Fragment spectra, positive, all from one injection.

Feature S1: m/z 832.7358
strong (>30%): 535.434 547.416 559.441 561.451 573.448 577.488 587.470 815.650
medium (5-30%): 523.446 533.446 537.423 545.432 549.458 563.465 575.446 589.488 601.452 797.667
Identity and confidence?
Ion formula C52H98NO6+; adduct and structure open. This scan alone may not settle the call. Much of the strong signal is not assigned to this ion. Retention time: 26.8 min.

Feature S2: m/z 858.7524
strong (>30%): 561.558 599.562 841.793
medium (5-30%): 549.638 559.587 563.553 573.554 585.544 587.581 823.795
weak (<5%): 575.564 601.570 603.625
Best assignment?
Best ion formula, uncertain: C54H100NO6+. Retention time: 26.9 min.

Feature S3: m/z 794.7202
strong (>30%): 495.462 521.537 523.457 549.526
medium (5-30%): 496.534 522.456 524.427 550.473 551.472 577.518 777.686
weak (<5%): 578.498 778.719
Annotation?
Best ion formula, uncertain: C49H96NO6+. Class: Glycerolipids. Retention time: 26.9 min.
Peak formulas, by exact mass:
  549.526: C36H69O3+
  577.518: C37H69O4+

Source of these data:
Species: Homo sapiens
Extract: modified Folch chloroform/methanol
Method: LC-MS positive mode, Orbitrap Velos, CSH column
Material: plasma
Study: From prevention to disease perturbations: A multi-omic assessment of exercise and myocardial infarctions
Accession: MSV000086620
